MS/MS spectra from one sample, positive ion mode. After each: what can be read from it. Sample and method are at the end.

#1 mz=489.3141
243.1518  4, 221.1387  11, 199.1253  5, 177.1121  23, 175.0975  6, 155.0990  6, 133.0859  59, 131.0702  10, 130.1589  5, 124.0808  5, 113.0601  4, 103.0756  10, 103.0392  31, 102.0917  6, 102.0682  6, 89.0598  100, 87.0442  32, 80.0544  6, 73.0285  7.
By mass alone: 130.1589 C8H20N+, 103.0756 C5H11O2+, 103.0392 C4H7O3+, 102.0917 C5H12NO+, 89.0598 C4H9O2+, 87.0442 C4H7O2+, 73.0285 C3H5O2+. Commonly read as 89.0598 (polyethylene glycol unit), though other structures fit. No formula scored well. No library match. tR 245 s.

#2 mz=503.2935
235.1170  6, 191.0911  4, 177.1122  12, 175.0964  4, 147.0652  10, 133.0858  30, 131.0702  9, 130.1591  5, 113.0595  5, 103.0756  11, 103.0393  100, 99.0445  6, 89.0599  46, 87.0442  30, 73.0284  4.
By mass alone: 130.1591 C8H20N+, 103.0756 C5H11O2+, 103.0393 C4H7O3+, 99.0445 C5H7O2+, 89.0599 C4H9O2+, 87.0442 C4H7O2+. Commonly read as 89.0599 (polyethylene glycol unit), though other structures fit. No formula scored well. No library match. tR 250 s.

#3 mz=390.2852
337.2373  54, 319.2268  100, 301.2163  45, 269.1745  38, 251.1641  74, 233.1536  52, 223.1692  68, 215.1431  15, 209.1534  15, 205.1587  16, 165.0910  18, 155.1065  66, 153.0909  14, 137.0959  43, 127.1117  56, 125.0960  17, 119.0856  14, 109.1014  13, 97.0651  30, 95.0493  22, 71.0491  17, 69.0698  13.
Likely formula C20H36O6 ([M+NH4]+, ion C20H40NO6+). A better scan would help confirm this. Estimated probability 0.71. tR 246 s.
Peak formulas, by exact mass: 337.2373 C20H33O4+ (2 H2O + NH3 lost) | 319.2268 C20H31O3+ (H9NO3 lost) | 301.2163 C20H29O2+ (H11NO4 lost) | 209.1534 C13H21O2+ | 205.1587 C14H21O+ | 165.0910 C10H13O2+ | 155.1065 C9H15O2+ | 153.0909 C9H13O2+ | 137.0959 C9H13O+ | 127.1117 C8H15O+ | 125.0960 C8H13O+ | 119.0856 C9H11+ | 109.1014 C8H13+ | 97.0651 C6H9O+ | 95.0493 C6H7O+ | 71.0491 C4H7O+ | 69.0698 C5H9+

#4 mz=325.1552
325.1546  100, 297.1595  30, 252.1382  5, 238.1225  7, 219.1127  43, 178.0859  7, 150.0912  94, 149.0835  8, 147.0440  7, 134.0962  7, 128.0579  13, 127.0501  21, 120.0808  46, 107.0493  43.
[M+H]+ of C19H20N2O3; a weak lead is Cyclo(Phenylalanyl-N-methyltyrosyl), CN1C(=O)C(Cc2ccccc2)NC(=O)C1Cc1ccc(O)cc1 or something close to it. Likely class: Carboxylic acids and derivatives. Estimated probability 0.68. tR 240 s.
Ranked candidates for C19H20N2O3 [M+H]+: 0.68 Cyclo(Phenylalanyl-N-methyltyrosyl), CN1C(=O)C(Cc2ccccc2)NC(=O)C1Cc1ccc(O)cc1 | 0.32 something else
Peak formulas, by exact mass: 325.1546 C19H21N2O3+ precursor | 297.1595 C18H21N2O2+ (CO lost) | 252.1382 C17H18NO+ (C2H3NO2 lost) | 238.1225 C16H16NO+ (C3H5NO2 lost) | 219.1127 C12H15N2O2+ | 178.0859 C10H12NO2+ | 150.0912 C9H12NO+ | 147.0440 C9H7O2+ | 134.0962 C9H12N+ | 127.0501 C5H7N2O2+ | 120.0808 C8H10N+ | 107.0493 C7H7O+

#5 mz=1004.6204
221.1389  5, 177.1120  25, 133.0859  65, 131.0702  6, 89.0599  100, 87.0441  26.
[M+NH4]+ of C44H90O23, probably OCCOCCOCCOCCOCCOCCOCCOCCOCCOCCOCCOCCOCCOCCOCCOCCOCCOCCOCCOCCOCCOCCO. Likely class: Organooxygen compounds. Estimated probability 0.75. tR 245 s.
Ranked candidates for C44H90O23 [M+NH4]+: 0.75 OCCOCCOCCOCCOCCOCCOCCOCCOCCOCCOCCOCCOCCOCCOCCOCCOCCOCCOCCOCCOCCOCCO | 0.25 something else
Peak formulas, by exact mass: 221.1389 C10H21O5+ | 177.1120 C8H17O4+ | 133.0859 C6H13O3+ | 131.0702 C6H11O3+ | 89.0599 C4H9O2+ | 87.0441 C4H7O2+

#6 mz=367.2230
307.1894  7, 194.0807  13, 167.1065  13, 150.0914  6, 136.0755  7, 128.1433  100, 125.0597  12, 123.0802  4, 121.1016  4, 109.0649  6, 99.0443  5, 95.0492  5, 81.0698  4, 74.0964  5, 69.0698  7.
Likely formula C19H30N2O5 ([M+H]+, ion C19H31N2O5+). Estimated probability 0.79. tR 243 s.
Ranked candidates for C19H30N2O5 [M+H]+: 0.12 CCCCCCCC(N)C(O)C(=O)NC(Cc1ccc(O)cc1)C(=O)O (in silico) | 0.88 something else
Peak formulas, by exact mass: 307.1894 C18H27O4+ (CH4N2O lost) | 194.0807 C10H12NO3+ | 167.1065 C10H15O2+ | 150.0914 C9H12NO+ | 136.0755 C8H10NO+ | 128.1433 C8H18N+ | 125.0597 C7H9O2+ | 123.0802 C8H11O+ | 121.1016 C9H13+ | 109.0649 C7H9O+ | 99.0443 C5H7O2+ | 95.0492 C6H7O+ | 81.0698 C6H9+ | 74.0964 C4H12N+ | 69.0698 C5H9+

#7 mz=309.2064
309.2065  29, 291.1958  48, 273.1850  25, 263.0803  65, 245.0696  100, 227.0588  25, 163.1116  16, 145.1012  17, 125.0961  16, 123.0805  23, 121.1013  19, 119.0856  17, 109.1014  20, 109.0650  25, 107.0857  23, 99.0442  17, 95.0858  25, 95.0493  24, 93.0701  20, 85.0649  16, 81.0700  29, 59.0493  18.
Ion formula C18H29O4+; adduct and structure open. Estimated probability 0.99. tR 250 s.
Peak formulas, by exact mass: 309.2065 C18H29O4+ precursor | 291.1958 C18H27O3+ (H2O lost) | 273.1850 C18H25O2+ (2 H2O lost) | 163.1116 C11H15O+ | 145.1012 C11H13+ | 125.0961 C8H13O+ | 123.0805 C8H11O+ | 121.1013 C9H13+ | 119.0856 C9H11+ | 109.1014 C8H13+ | 109.0650 C7H9O+ | 107.0857 C8H11+ | 99.0442 C5H7O2+ | 95.0858 C7H11+ | 95.0493 C6H7O+ | 93.0701 C7H9+ | 85.0649 C5H9O+ | 81.0700 C6H9+ | 59.0493 C3H7O+

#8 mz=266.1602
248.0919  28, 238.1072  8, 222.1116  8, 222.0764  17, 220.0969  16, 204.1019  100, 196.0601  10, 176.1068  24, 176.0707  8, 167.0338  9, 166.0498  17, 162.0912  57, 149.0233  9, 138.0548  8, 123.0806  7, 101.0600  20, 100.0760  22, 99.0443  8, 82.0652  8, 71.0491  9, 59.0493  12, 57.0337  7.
Ion formula C11H24NO6+; adduct and structure open. A better scan would help confirm this. Much of the strong signal is not assigned to this ion. tR 239 s.

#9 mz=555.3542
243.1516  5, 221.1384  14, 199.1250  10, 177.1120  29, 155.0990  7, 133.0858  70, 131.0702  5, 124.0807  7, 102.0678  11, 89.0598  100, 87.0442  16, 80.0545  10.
By mass alone: 89.0598 C4H9O2+, 87.0442 C4H7O2+. Commonly read as 89.0598 (polyethylene glycol unit), though other structures fit. No formula scored well. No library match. tR 250 s.

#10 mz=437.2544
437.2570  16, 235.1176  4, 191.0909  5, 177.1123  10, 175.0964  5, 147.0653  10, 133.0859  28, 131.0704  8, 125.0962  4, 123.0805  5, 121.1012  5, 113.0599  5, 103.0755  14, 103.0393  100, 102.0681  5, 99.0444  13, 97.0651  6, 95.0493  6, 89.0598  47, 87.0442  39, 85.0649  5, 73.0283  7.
Ranked ion formulas (unconfirmed): C24H37O7+ (score 0.79, explains 100%). Top candidate: [M+H]+ of C24H36O7. If C24H37O7+: fragments: 235.1176 C10H19O6+, 191.0909 C8H15O5+, 175.0964 C8H15O4+, 147.0653 C6H11O4+, 131.0704 C6H11O3+, 125.0962 C8H13O+, 123.0805 C8H11O+, 121.1012 C9H13+, 113.0599 C6H9O2+, 103.0755 C5H11O2+, 103.0393 C4H7O3+, 99.0444 C5H7O2+, 97.0651 C6H9O+, 95.0493 C6H7O+, 87.0442 C4H7O2+, 85.0649 C5H9O+, 73.0283 C3H5O2+. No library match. tR 243 s.

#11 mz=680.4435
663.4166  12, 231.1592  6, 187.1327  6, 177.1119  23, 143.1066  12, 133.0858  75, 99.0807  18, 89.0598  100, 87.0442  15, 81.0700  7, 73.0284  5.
[M+NH4]+ of C30H62O15; a weak lead is OCCOCCOCCOCCOCCOCCOCCCCOCCOCCOCCOCCOCCOCCOCCO or something close to it. Likely class: Organooxygen compounds. Estimated probability 0.52. tR 251 s.
Ranked candidates for C30H62O15 [M+NH4]+: 0.30 CCOCCOCCOCCOCCOCCOCCOCCOCCOCCOCCOCCOCCOCCOCCO | 0.17 OCCOCCOCCOCCOCCOCCOCCCCOCCOCCOCCOCCOCCOCCOCCO | 0.53 something else
Peak formulas, by exact mass: 663.4166 C30H63O15+ (NH3 lost) | 231.1592 C12H23O4+ | 187.1327 C10H19O3+ | 177.1119 C8H17O4+ | 143.1066 C8H15O2+ | 133.0858 C6H13O3+ | 99.0807 C6H11O+ | 89.0598 C4H9O2+ | 87.0442 C4H7O2+ | 81.0700 C6H9+ | 73.0284 C3H5O2+

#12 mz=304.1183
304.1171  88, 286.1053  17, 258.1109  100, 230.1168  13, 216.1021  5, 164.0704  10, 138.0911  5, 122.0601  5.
Likely formula C16H17NO5 ([M+H]+, ion C16H18NO5+). tR 245 s.

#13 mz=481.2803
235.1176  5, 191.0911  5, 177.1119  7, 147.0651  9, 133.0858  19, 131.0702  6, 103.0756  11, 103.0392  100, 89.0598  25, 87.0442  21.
Ranked ion formulas (unconfirmed): C26H41O8+ (score 0.79, explains 91%). If C26H41O8+: fragment formulas: 235.1176 C10H19O6+, 191.0911 C8H15O5+, 177.1119 C8H17O4+, 147.0651 C6H11O4+, 133.0858 C6H13O3+, 131.0702 C6H11O3+, 103.0756 C5H11O2+, 103.0392 C4H7O3+, 89.0598 C4H9O2+, 87.0442 C4H7O2+. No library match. tR 246 s.

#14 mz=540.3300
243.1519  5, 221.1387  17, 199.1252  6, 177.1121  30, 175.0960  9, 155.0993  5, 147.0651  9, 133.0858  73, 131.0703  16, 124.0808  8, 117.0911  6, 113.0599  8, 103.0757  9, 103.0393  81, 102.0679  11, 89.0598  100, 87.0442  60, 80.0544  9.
Ranked ion formulas (unconfirmed): C25H51NO9P+ (score 0.70, explains 93%). Top candidate: [M+H]+ of C25H50NO9P. If C25H51NO9P+: fragments: 221.1387 C10H21O5+, 177.1121 C8H17O4+, 175.0960 C8H15O4+, 147.0651 C6H11O4+, 133.0858 C6H13O3+, 131.0703 C6H11O3+, 117.0911 C6H13O2+, 113.0599 C6H9O2+, 103.0757 C5H11O2+, 103.0393 C4H7O3+, 89.0598 C4H9O2+, 87.0442 C4H7O2+. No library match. tR 251 s.

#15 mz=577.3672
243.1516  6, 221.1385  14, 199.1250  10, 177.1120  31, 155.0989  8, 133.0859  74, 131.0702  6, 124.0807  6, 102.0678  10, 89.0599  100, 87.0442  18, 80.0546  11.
By mass alone: 89.0599 C4H9O2+, 87.0442 C4H7O2+. Commonly read as 89.0599 (polyethylene glycol unit), though other structures fit. No formula scored well. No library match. tR 252 s.

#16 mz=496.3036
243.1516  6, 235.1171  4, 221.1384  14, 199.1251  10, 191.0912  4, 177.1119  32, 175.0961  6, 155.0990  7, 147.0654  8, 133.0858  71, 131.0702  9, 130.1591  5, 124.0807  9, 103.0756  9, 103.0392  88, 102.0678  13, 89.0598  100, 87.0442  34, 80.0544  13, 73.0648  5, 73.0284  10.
Ranked ion formulas (unconfirmed): C23H47NO8P+ (score 0.78, explains 92%). Top candidate: [M+H]+ of C23H46NO8P. If C23H47NO8P+: main product ions: 221.1384 C10H21O5+, 191.0912 C8H15O5+, 177.1119 C8H17O4+, 175.0961 C8H15O4+, 147.0654 C6H11O4+, 133.0858 C6H13O3+, 131.0702 C6H11O3+, 130.1591 C8H20N+, 103.0756 C5H11O2+, 103.0392 C4H7O3+, 89.0598 C4H9O2+, 87.0442 C4H7O2+, 73.0648 C4H9O+, 73.0284 C3H5O2+. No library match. tR 246 s.

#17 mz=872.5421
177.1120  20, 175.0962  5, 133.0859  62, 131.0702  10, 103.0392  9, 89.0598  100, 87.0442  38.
[M+NH4]+ of C38H78O20, probably OCCOCCOCCOCCOCCOCCOCCOCCOCCOCCOCCOCCOCCOCCOCCOCCOCCOCCOCCO. Likely class: Organooxygen compounds. Estimated probability 0.72. tR 240 s.
Ranked candidates for C38H78O20 [M+NH4]+: 0.72 OCCOCCOCCOCCOCCOCCOCCOCCOCCOCCOCCOCCOCCOCCOCCOCCOCCOCCOCCO | 0.28 something else
Peak formulas, by exact mass: 177.1120 C8H17O4+ | 175.0962 C8H15O4+ | 133.0859 C6H13O3+ | 131.0702 C6H11O3+ | 103.0392 C4H7O3+ | 89.0598 C4H9O2+ | 87.0442 C4H7O2+

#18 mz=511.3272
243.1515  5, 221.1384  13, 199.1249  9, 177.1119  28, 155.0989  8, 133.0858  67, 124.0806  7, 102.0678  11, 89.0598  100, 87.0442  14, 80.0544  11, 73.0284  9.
By mass alone: 89.0598 C4H9O2+, 87.0442 C4H7O2+, 73.0284 C3H5O2+. Commonly read as 89.0598 (polyethylene glycol unit), though other structures fit. No formula scored well. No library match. tR 244 s.

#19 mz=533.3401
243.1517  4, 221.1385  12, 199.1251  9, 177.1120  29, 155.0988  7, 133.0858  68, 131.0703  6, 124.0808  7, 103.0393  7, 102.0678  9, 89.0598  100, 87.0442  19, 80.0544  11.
By mass alone: 103.0393 C4H7O3+, 89.0598 C4H9O2+, 87.0442 C4H7O2+. Commonly read as 89.0598 (polyethylene glycol unit), though other structures fit. No formula scored well. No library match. tR 249 s.

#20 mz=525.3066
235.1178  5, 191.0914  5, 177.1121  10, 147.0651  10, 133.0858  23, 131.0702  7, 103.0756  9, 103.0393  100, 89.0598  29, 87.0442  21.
Ranked ion formulas (unconfirmed): C28H45O9+ (score 0.77, explains 91%). If C28H45O9+: assigned ions: 235.1178 C10H19O6+, 191.0914 C8H15O5+, 177.1121 C8H17O4+, 147.0651 C6H11O4+, 133.0858 C6H13O3+, 131.0702 C6H11O3+, 103.0756 C5H11O2+, 103.0393 C4H7O3+, 89.0598 C4H9O2+, 87.0442 C4H7O2+. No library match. tR 251 s.

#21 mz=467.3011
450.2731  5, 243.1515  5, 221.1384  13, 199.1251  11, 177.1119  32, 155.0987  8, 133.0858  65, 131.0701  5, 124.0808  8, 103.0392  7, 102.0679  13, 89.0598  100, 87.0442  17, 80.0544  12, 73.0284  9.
By mass alone: 103.0392 C4H7O3+, 89.0598 C4H9O2+, 87.0442 C4H7O2+, 73.0284 C3H5O2+. Commonly read as 89.0598 (polyethylene glycol unit), though other structures fit. No formula scored well. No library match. tR 241 s.

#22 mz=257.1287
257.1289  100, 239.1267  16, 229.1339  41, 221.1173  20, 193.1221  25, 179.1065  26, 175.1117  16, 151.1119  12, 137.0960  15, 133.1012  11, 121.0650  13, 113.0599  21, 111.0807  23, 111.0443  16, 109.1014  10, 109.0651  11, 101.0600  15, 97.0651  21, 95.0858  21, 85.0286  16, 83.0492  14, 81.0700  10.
Losses from the precursor: CO to 229.1339. Ranked ion formulas (unconfirmed): C15H17N2O2+ (score 0.56, explains 90%). Top candidate: [M+H]+ of C15H16N2O2. If C15H17N2O2+: main product ions: 229.1339 C14H17N2O+, 179.1065 C11H15O2+, 175.1117 C12H15O+, 137.0960 C9H13O+, 133.1012 C10H13+, 121.0650 C8H9O+, 113.0599 C6H9O2+, 111.0807 C7H11O+, 111.0443 C6H7O2+, 109.1014 C8H13+, 109.0651 C7H9O+, 101.0600 C5H9O2+, 97.0651 C6H9O+, 95.0858 C7H11+, 85.0286 C4H5O2+, 83.0492 C5H7O+, 81.0700 C6H9+. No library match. tR 247 s.

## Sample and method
Source given for the study: Cyanobacteria
Mass spectrometer: Q Exactive
Study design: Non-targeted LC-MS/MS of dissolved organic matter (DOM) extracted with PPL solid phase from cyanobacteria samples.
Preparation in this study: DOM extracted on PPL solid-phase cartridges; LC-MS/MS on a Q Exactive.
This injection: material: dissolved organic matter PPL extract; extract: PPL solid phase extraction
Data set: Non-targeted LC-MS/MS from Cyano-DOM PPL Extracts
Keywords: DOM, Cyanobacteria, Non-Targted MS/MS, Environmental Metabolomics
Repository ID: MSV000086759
